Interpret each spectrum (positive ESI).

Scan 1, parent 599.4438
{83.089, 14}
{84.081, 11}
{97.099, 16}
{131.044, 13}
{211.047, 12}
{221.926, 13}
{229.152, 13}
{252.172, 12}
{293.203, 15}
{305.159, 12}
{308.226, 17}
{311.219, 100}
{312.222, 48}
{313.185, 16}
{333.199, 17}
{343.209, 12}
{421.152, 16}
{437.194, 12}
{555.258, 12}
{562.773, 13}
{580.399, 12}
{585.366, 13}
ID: Small ions: 84.081 C5H10N+. Retention 6.4 min.

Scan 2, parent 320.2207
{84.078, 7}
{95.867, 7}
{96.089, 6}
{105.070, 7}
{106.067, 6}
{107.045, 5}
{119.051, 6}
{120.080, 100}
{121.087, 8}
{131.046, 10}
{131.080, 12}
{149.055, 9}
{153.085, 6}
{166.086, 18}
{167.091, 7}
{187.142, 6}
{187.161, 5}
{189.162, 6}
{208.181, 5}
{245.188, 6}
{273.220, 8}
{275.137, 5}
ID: [M+H]+ of C19H29NO3; a weak lead is Phe-C10:0, CCCCCCCCCC(=O)NC(Cc1ccccc1)C(=O)O or something close to it. Likely class: Carboxylic acids and derivatives. Retention 6.5 min.
Chance of each structure for C19H29NO3 [M+H]+: Phe-C10:0, CCCCCCCCCC(=O)NC(Cc1ccccc1)C(=O)O 0.43; 2-(3,7-dimethyloctanoylamino)-3-phenylpropanoic acid, CC(C)CCCC(C)CC(=O)NC(Cc1ccccc1)C(=O)O 0.05; something else 0.52
Peaks: 245.188 C17H25O+ loss of C2H5NO2; 189.162 C14H21+ loss of C5H9NO3; 166.086 C9H12NO2+ loss of C10H18O; 121.087 C5H13O3+ loss of C14H17N; 120.080 C8H10N+; 119.051 C8H7O+; 106.067 C7H8N+; 105.070 C8H9+

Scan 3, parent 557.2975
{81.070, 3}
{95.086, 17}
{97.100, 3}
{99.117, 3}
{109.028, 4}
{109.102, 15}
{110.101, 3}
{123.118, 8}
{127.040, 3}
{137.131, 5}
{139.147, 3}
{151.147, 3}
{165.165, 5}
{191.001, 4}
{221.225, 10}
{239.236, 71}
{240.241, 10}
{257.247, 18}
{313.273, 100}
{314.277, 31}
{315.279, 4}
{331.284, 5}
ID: Tentatively the lipid SQMG 16:0 (C25H48O11S, [M+H]+). Retention 6.5 min.
Peaks: 331.284 C19H39O4+; 313.273 C19H37O3+; 257.247 C16H33O2+; 239.236 C16H31O+; 221.225 C16H29+; 191.001 C6H7O5S+; 165.165 C12H21+; 137.131 C10H17+; 123.118 C9H15+; 109.102 C8H13+; 109.028 C6H5O2+; 95.086 C7H11+

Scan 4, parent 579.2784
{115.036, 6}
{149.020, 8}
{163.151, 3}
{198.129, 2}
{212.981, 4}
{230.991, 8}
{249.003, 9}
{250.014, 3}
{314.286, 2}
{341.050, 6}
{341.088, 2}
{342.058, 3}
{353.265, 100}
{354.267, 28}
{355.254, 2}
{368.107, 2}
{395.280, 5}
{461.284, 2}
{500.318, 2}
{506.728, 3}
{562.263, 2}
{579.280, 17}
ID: Probably SQMG 16:0, C25H48O11S, as [M+Na]+. Retention 6.5 min.
Peaks: 579.280 C25H48NaO11S+ precursor; 115.036 C3H8NaO3+

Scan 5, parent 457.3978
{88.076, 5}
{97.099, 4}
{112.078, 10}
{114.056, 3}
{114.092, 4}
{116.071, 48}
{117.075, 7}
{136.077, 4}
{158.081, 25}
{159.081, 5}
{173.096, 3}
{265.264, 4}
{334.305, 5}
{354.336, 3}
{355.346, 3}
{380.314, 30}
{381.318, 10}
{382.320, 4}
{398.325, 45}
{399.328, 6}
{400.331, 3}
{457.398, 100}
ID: Formula candidates: C26H53N2O4+ (score 0.09, explains 79%). Precursor loses C3H9N to 398.325. Small ions: 116.071 C5H10NO2+, 114.056 C5H8NO2+, 112.078 C6H10NO+, 88.076 C4H10NO+. Retention 6.5 min.

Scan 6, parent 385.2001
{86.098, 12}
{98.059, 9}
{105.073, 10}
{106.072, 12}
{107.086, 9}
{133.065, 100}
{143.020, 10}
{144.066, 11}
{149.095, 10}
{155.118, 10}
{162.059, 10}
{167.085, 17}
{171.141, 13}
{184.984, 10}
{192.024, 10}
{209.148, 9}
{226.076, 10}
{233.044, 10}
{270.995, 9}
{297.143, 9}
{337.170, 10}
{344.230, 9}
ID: Small ions: 107.086 C8H11+, 86.098 C5H12N+. Retention 6.7 min.

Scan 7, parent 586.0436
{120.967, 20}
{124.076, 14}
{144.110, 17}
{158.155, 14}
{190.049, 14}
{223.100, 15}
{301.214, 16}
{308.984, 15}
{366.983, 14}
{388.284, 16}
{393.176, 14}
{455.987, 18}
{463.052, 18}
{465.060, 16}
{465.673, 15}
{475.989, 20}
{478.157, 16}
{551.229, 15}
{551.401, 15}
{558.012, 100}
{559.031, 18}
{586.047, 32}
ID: Precursor loses HCN to 559.031, C2H4 to 558.012. Retention 6.8 min.

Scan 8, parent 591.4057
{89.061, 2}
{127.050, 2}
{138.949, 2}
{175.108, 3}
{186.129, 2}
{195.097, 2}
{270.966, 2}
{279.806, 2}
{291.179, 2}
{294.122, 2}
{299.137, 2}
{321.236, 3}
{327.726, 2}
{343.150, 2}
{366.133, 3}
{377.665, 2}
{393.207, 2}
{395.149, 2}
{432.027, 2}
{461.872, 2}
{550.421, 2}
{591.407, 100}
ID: Tentative composition C29H60NaO10+. Another ion of the same compound would help confirm this. Retention 6.9 min.

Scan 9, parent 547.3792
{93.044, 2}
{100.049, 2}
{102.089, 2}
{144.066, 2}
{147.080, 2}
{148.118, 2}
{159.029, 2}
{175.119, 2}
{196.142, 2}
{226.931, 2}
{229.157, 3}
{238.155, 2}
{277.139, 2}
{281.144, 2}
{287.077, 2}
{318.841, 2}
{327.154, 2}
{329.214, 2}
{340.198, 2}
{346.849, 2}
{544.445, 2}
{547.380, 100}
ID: Tentative composition C27H56NaO9+. Another ion of the same compound would help confirm this. Retention 7.0 min.

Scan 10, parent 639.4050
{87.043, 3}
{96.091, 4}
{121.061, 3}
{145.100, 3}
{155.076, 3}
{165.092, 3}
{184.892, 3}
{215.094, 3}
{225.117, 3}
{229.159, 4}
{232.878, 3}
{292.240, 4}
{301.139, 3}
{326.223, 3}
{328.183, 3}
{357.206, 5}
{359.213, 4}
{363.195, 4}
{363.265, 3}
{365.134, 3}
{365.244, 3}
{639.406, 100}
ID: Tentative composition C33H60NaO10+. Another ion of the same compound would help confirm this. Retention 7.2 min.

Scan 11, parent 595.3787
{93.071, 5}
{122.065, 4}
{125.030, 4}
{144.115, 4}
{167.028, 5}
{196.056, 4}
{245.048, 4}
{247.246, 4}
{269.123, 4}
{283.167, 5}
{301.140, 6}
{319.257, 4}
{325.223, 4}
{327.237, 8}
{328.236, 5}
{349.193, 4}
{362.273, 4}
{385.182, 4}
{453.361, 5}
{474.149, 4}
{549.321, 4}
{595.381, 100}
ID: Tentative composition C31H56NaO9+. Another ion of the same compound would help confirm this. Retention 7.2 min.

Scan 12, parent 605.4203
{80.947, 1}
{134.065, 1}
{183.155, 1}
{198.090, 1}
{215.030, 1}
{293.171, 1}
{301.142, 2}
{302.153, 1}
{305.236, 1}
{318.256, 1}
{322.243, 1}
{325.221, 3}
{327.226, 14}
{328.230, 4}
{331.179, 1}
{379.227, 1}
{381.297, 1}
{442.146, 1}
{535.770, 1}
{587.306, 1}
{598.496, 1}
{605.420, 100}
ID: [M+Na]+ of C30H62O10; a weak lead is Polidocanol, CCCCCCCCCCCCOCCOCCOCCOCCOCCOCCOCCOCCOCCO or something close to it. Another ion of the same compound would help confirm this. Retention 7.2 min.
Peaks: 605.420 C30H62NaO10+ precursor; 381.297 C21H42NaO4+; 331.179 C16H27O7+; 325.221 C15H33O7+; 305.236 C16H33O5+

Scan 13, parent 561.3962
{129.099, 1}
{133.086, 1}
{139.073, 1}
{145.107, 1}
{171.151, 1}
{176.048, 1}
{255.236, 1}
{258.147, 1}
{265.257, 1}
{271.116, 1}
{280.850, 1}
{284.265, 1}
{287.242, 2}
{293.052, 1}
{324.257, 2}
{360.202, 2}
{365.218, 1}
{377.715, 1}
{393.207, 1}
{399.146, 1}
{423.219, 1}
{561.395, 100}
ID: Tentative composition C28H58NaO9+. Another ion of the same compound would help confirm this. Retention 7.2 min.

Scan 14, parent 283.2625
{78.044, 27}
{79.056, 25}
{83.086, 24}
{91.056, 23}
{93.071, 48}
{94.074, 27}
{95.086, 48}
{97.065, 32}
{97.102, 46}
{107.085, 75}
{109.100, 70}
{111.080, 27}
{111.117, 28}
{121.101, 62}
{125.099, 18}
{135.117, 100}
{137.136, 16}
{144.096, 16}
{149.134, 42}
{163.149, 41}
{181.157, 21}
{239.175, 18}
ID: Tentatively the lipid FA 18:1 (C18H34O2, [M+H]+). Retention 7.3 min.
Peaks: 181.157 C12H21O+ loss of C6H14O; 149.134 C11H17+ loss of C7H18O2; 135.117 C10H15+ loss of C8H20O2; 121.101 C9H13+ loss of C9H22O2; 111.117 C8H15+ loss of C10H20O2; 111.080 C7H11O+ loss of C11H24O; 109.100 C8H13+ loss of C10H22O2; 107.085 C8H11+ loss of C10H24O2; 97.102 C7H13+ loss of C11H22O2; 97.065 C6H9O+ loss of C12H26O; 95.086 C7H11+ loss of C11H24O2; 93.071 C7H9+ loss of C11H26O2; 91.056 C7H7+ loss of C11H28O2; 83.086 C6H11+

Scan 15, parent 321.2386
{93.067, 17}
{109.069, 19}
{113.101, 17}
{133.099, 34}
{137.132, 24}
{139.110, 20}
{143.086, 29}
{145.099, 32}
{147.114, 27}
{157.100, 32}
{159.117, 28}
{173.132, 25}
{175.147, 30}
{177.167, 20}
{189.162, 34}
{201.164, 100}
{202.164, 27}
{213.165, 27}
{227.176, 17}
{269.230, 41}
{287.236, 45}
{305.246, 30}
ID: Tentative composition C20H33O3+. A better scan would help confirm this. Retention 7.4 min.

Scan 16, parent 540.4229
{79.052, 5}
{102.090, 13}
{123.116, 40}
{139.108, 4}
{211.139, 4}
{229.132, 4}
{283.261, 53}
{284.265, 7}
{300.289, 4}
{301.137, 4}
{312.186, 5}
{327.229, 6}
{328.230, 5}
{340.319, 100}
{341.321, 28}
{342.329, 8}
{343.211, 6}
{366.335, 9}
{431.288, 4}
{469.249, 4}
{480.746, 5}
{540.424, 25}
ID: Likely formula C31H57NO6 ([M+H]+, ion C31H58NO6+). Likely class: Fatty Acyls. Retention 7.4 min.
Chance of each structure for C31H57NO6 [M+H]+: CCCCCCCCCCCCCCCC(=O)OCCN1C(C)(C)CC(OC(=O)CCC(=O)O)CC1(C)C (in silico) 0.23; something else 0.77
Peaks: 540.424 C31H58NO6+ precursor; 366.335 C23H44NO2+ loss of C8H14O4; 343.211 C18H31O6+ loss of C13H27N; 340.319 C21H42NO2+; 300.289 C18H38NO2+; 283.261 C18H35O2+; 123.116 C9H15+; 102.090 C5H12NO+

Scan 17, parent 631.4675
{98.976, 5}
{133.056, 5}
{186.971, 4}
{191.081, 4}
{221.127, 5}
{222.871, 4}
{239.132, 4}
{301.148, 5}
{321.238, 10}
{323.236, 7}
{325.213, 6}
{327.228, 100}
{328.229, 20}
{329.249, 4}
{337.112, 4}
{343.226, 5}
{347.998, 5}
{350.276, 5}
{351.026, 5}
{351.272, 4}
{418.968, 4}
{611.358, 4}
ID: Tentative composition C40H64NaO4+. A better scan would help confirm this. Retention 7.5 min.
Peaks: 351.272 C25H35O+; 321.238 C18H34NaO3+

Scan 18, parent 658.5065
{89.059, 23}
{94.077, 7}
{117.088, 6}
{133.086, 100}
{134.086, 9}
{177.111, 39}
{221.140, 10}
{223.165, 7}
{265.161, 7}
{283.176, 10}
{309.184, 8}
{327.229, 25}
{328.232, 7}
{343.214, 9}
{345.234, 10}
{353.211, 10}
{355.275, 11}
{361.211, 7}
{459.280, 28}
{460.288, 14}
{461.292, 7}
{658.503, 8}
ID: Tentative composition C40H68NO6+. Retention 7.6 min.
Peaks: 658.503 C40H68NO6+ precursor; 461.292 C27H41O6+ loss of C13H27N; 459.280 C27H39O6+ loss of C13H29N; 353.211 C23H29O3+; 327.229 C22H31O2+; 309.184 C21H25O2+; 265.161 C19H21O+

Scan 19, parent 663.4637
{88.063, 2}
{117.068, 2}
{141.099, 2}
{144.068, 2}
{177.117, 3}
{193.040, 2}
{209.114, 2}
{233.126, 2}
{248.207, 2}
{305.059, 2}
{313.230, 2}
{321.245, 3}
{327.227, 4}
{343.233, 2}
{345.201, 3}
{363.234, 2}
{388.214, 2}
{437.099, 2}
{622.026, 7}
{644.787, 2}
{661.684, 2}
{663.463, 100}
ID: Tentative composition C33H68NaO11+. Another ion of the same compound would help confirm this. Retention 7.6 min.

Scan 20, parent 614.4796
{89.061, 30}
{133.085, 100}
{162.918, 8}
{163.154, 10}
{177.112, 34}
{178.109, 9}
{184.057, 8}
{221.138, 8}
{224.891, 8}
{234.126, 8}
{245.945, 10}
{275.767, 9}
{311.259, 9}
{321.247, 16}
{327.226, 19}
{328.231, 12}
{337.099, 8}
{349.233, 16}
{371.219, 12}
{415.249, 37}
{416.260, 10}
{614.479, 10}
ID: Tentative composition C31H68NO10+. A better scan would help confirm this. Retention 7.6 min.
Chance of each structure for C31H64O10 [M+NH4]+: CCCCCCCCCCCCCOCCOCCOCCOCCOCCOCCOCCOCCOCCO 0.19; CC(C)CCCCCCCCCCOCCOCCOCCOCCOCCOCCOCCOCCOCCO 0.03; something else 0.78
Peaks: 614.479 C31H68NO10+ precursor; 328.231 C21H30NO2+; 311.259 C19H35O3+; 221.138 C10H21O5+; 178.109 C7H16NO4+; 177.112 C8H17O4+; 133.085 C6H13O3+; 89.061 C4H9O2+

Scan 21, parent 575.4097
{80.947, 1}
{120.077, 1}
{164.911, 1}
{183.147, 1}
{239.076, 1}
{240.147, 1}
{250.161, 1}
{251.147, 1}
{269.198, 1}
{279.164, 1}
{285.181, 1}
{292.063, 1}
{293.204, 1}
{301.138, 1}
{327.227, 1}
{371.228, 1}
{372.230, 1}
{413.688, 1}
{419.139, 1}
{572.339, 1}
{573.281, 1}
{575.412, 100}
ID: Tentative composition C29H60NaO9+. Another ion of the same compound would help confirm this. Retention 7.6 min.

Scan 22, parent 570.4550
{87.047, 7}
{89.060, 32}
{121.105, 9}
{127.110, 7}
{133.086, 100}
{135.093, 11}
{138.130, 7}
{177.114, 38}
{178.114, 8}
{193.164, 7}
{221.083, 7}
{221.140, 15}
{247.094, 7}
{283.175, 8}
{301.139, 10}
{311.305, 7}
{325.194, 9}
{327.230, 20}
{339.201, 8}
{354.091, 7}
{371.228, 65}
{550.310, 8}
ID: Tentative composition C29H64NO9+. Likely class: Organooxygen compounds. A better scan would help confirm this. Retention 7.6 min.
Peaks: 371.228 C16H35O9+ loss of C13H29N; 283.175 C12H27O7+; 221.140 C10H21O5+; 133.086 C6H13O3+; 127.110 C8H15O+; 89.060 C4H9O2+

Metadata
Source given for the study: environmental samples
Mass spectrometer: maXis
Study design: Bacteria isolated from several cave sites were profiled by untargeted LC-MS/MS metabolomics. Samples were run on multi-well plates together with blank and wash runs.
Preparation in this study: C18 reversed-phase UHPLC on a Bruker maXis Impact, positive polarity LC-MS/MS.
Material: bacterial isolate
Setting: cave
Study: Cave Bacteria Metabolic Profiling
MassIVE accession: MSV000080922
